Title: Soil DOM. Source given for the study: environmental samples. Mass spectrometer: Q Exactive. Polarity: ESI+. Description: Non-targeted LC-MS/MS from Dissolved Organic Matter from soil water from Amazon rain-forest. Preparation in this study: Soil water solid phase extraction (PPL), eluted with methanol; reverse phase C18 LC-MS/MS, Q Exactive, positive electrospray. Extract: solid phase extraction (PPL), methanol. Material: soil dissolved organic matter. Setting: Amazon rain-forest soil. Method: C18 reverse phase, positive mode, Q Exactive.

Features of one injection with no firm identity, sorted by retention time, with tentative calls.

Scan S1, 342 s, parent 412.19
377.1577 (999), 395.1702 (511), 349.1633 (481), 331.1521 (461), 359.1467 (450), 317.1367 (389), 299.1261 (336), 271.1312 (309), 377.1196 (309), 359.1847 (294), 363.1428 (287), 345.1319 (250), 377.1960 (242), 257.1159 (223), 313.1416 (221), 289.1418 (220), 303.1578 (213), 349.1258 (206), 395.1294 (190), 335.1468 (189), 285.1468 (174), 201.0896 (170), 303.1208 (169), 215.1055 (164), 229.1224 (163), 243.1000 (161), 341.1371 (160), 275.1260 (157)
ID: No formula scored well. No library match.

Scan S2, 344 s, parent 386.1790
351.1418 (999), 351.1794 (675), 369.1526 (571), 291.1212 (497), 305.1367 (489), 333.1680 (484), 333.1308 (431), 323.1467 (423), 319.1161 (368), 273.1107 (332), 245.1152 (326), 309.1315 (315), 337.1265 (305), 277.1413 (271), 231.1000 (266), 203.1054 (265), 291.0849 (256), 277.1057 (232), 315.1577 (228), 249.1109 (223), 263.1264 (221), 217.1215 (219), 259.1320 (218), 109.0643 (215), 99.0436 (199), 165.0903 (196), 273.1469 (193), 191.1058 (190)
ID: Small ions: 109.0643 C7H9O+, 99.0436 C5H7O2+. No formula scored well. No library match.

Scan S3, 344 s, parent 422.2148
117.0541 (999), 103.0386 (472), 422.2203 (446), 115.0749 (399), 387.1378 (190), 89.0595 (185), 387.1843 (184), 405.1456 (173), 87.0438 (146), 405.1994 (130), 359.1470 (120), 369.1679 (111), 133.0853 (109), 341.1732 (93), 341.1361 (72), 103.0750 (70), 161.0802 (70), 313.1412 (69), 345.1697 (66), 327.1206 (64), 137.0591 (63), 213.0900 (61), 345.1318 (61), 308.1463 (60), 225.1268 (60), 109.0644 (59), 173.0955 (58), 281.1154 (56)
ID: Small ions: 161.0802 C7H13O4+, 133.0853 C6H13O3+, 117.0541 C5H9O3+, 115.0749 C6H11O2+, 109.0644 C7H9O+, 103.0750 C5H11O2+, 103.0386 C4H7O3+, 89.0595 C4H9O2+, 87.0438 C4H7O2+. No formula scored well. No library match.

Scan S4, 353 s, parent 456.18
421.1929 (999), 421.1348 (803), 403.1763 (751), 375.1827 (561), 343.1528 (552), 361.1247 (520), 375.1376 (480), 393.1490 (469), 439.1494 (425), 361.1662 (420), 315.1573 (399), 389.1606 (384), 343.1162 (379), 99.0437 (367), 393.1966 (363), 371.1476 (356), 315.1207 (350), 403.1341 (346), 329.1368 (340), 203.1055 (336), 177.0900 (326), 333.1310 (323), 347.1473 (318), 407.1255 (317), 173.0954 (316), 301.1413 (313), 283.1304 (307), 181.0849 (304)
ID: Small ions: 99.0437 C5H7O2+. No formula scored well. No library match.

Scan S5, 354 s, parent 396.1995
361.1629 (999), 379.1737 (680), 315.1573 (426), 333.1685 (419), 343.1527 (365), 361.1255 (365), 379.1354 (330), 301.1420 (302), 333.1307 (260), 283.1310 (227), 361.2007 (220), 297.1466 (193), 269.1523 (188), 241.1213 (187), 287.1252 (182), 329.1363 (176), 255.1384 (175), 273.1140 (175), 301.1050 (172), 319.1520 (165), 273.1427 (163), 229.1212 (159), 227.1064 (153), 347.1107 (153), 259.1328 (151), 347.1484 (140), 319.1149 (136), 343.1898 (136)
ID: No formula scored well. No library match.

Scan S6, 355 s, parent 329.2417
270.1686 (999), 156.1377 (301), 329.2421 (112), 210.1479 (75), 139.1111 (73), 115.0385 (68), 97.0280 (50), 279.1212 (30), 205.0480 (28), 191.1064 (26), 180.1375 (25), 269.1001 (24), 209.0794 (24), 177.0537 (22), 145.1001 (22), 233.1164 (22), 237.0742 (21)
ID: Small ions: 156.1377 C9H18NO+, 139.1111 C9H15O+, 115.0385 C5H7O3+, 97.0280 C5H5O2+. No formula scored well. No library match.

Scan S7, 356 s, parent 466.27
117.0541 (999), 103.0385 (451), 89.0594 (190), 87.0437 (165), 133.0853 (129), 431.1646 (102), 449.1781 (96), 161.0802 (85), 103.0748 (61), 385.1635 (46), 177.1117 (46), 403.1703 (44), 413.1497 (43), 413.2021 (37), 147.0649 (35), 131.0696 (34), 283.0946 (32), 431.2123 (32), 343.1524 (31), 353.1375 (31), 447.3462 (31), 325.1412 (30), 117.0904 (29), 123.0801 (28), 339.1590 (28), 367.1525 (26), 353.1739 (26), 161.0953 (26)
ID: Small ions: 161.0802 C7H13O4+, 133.0853 C6H13O3+, 117.0541 C5H9O3+, 103.0748 C5H11O2+, 103.0385 C4H7O3+, 89.0594 C4H9O2+, 87.0437 C4H7O2+. No formula scored well. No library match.

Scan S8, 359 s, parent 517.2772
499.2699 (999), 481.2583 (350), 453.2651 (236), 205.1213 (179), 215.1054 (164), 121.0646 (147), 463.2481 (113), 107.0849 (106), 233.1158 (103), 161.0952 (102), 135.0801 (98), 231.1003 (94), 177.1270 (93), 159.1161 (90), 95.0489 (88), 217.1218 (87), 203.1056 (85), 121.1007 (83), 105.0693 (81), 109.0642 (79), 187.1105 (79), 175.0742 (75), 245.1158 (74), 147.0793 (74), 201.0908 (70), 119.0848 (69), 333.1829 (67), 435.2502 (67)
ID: Small ions: 159.1161 C12H15+, 135.0801 C9H11O+, 121.1007 C9H13+, 121.0646 C8H9O+, 119.0848 C9H11+, 109.0642 C7H9O+, 107.0849 C8H11+, 105.0693 C8H9+, 95.0489 C6H7O+. No formula scored well. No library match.

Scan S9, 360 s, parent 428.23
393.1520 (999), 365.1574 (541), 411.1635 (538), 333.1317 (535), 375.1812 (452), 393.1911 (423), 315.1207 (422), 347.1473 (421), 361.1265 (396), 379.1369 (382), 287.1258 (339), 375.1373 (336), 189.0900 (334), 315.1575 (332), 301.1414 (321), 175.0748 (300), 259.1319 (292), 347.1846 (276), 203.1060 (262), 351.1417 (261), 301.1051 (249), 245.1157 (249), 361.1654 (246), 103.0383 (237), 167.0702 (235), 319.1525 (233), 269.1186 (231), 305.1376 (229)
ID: Small ions: 167.0702 C9H11O3+, 103.0383 C4H7O3+. No formula scored well. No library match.

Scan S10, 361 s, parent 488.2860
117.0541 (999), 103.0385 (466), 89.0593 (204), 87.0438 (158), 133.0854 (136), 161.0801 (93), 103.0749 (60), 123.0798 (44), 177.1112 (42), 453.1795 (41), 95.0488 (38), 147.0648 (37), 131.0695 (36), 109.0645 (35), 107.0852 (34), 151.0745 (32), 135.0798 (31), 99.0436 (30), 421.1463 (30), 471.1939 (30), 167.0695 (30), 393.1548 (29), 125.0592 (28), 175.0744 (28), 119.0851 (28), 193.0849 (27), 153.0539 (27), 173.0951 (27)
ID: Small ions: 133.0854 C6H13O3+, 117.0541 C5H9O3+, 103.0749 C5H11O2+, 103.0385 C4H7O3+, 89.0593 C4H9O2+, 87.0438 C4H7O2+. No formula scored well. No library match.

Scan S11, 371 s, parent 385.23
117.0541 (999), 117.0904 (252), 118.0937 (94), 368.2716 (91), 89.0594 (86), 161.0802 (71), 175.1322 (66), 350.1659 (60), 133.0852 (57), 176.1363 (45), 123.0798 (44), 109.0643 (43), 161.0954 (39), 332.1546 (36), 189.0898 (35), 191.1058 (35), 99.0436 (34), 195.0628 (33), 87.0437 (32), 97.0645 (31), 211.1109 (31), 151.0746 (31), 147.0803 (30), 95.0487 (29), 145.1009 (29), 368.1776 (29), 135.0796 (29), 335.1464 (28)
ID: Small ions: 161.0802 C7H13O4+, 133.0852 C6H13O3+, 117.0904 C6H13O2+, 117.0541 C5H9O3+, 89.0594 C4H9O2+. No formula scored well. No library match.

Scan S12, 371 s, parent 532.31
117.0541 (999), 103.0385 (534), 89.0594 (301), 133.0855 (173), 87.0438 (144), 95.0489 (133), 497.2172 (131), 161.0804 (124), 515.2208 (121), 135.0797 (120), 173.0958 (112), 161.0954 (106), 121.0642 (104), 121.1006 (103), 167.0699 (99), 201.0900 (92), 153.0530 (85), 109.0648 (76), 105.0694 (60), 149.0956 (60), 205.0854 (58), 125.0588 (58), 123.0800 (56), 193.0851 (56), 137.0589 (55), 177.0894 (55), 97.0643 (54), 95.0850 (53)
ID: Small ions: 167.0699 C9H11O3+, 161.0804 C7H13O4+, 149.0956 C10H13O+, 135.0797 C9H11O+, 133.0855 C6H13O3+, 123.0800 C8H11O+, 121.1006 C9H13+, 121.0642 C8H9O+, 117.0541 C5H9O3+, 109.0648 C7H9O+, 105.0694 C8H9+, 103.0385 C4H7O3+, 97.0643 C6H9O+, 95.0850 C7H11+, 95.0489 C6H7O+, 89.0594 C4H9O2+, 87.0438 C4H7O2+. No formula scored well. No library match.

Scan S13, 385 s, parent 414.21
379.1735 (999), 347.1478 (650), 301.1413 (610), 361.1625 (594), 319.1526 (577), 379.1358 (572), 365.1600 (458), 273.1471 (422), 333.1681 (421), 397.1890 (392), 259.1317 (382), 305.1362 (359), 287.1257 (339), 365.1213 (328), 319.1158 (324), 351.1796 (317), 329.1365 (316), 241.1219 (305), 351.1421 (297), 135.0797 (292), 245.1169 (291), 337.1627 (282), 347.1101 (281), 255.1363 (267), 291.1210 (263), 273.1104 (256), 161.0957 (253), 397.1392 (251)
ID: Small ions: 135.0797 C9H11O+. No formula scored well. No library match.

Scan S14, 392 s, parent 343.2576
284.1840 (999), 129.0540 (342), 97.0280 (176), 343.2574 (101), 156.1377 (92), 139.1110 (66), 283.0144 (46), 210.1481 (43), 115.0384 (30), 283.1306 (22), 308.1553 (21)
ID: Small ions: 156.1377 C9H18NO+, 139.1110 C9H15O+, 129.0540 C6H9O3+, 97.0280 C5H5O2+. No formula scored well. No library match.

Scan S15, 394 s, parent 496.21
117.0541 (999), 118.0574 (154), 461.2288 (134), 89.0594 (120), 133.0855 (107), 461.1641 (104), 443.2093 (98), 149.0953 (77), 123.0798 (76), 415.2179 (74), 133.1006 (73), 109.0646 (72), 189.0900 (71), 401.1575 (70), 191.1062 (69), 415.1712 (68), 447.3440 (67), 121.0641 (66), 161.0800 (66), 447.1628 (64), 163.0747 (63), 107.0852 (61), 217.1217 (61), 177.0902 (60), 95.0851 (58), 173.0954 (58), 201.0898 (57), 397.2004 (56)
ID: Small ions: 149.0953 C10H13O+, 133.1006 C10H13+, 133.0855 C6H13O3+, 123.0798 C8H11O+, 121.0641 C8H9O+, 117.0541 C5H9O3+, 109.0646 C7H9O+, 107.0852 C8H11+, 95.0851 C7H11+, 89.0594 C4H9O2+. No formula scored well. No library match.
